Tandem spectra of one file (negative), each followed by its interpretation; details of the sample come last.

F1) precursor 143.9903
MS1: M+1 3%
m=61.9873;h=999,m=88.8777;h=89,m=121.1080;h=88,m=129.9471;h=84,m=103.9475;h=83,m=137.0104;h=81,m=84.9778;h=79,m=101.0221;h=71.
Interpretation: Reads as inorganic or metal-containing ion. Retention time: 732 s. Collision energy 30.

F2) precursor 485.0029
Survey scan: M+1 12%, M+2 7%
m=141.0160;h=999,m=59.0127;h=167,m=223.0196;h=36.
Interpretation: Probably not a sample metabolite as such: salt cluster ion, C12H18O12Na4K-. Retention time: 732 s. Collision energy 30.

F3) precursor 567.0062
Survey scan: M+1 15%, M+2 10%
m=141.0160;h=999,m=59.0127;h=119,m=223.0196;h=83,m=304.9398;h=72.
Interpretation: Probably not a sample metabolite as such: salt cluster ion, C12H21O16PNa5-. Retention time: 732 s. Collision energy 30.

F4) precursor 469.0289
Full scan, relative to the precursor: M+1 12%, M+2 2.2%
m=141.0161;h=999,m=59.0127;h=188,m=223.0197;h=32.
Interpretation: Probably not a sample metabolite as such: salt cluster ion, C12H18O12Na5-. Retention time: 732 s. Collision energy 30.

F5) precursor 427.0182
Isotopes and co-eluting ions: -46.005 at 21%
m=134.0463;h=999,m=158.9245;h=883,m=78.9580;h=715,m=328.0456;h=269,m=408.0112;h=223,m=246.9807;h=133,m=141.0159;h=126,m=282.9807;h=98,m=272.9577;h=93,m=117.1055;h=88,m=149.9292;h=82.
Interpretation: Ion formula probably C9H13N6O10P2-. Retention time: 733 s. Collision energy 30.
Peak formulas, by exact mass: 78.9580 O3P-; 134.0463 C5H4N5-

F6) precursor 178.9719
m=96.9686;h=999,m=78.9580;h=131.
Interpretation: Reads as inorganic or metal-containing ion. A better scan would help confirm this. Retention time: 736 s. Collision energy 30.

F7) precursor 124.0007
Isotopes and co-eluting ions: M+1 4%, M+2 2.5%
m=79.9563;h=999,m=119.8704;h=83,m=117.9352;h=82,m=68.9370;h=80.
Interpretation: Reads as inorganic or metal-containing ion. Retention time: 740 s. Collision energy 30.

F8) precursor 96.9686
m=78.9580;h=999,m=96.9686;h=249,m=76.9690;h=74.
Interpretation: Reads as inorganic or metal-containing ion. Retention time: 745 s. Collision energy 30.

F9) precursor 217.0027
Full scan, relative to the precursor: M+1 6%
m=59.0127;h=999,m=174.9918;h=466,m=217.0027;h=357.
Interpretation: Losses from the precursor: C2H2O to 174.9918. Ranked ion formulas (unconfirmed): C4H11O6P2- (score 0.17, explains 87%). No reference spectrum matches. Retention time: 755 s. Collision energy 30.

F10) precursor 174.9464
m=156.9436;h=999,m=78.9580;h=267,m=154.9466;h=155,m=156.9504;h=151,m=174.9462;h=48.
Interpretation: Reads as inorganic or metal-containing ion. The spectrum may be mixed. Retention time: 758 s. Collision energy 30.

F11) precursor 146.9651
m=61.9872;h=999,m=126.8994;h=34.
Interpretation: Reads as inorganic or metal-containing ion. Retention time: 769 s. Collision energy 30.

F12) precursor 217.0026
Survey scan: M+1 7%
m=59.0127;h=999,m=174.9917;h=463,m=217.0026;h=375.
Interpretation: Losses from the precursor: C2H2O to 174.9917. Ranked ion formulas (unconfirmed): C4H11O6P2- (score 0.40, explains 80%). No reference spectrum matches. Retention time: 779 s. Collision energy 30.

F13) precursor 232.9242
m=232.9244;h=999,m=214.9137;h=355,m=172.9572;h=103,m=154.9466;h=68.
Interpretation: Reads as inorganic or metal-containing ion. Retention time: 791 s. Collision energy 30.

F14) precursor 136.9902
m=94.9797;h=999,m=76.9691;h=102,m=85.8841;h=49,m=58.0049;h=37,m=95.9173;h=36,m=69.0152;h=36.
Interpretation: Ion formula probably C3H5O4S-. Retention time: 791 s. Collision energy 30.
Peak formulas, by exact mass: 76.9691 CHO2S-; 94.9797 CH3O3S-

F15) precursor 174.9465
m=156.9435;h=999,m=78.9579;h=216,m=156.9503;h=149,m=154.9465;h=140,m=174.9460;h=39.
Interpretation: Reads as inorganic or metal-containing ion. The spectrum may be mixed. Retention time: 791 s. Collision energy 30.

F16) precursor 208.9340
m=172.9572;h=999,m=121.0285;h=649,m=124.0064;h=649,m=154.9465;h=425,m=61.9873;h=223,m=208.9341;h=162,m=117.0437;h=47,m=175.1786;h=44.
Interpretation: Reads as metal adduct ion. Retention time: 806 s. Collision energy 30.

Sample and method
Organism or sample type: Mus musculus
Mass spectrometer: Thermo Q Exactive HF-X Orbitrap
Sample: extract: acetonitrile/methanol/water 4/4/2; treatment: fed (control); method: HILIC negative mode; genotype: wild type; material: Liver; chromatography: HILIC; Merck ZIC-HILIC (2.1x100 mm, 3.5 μm)
Title: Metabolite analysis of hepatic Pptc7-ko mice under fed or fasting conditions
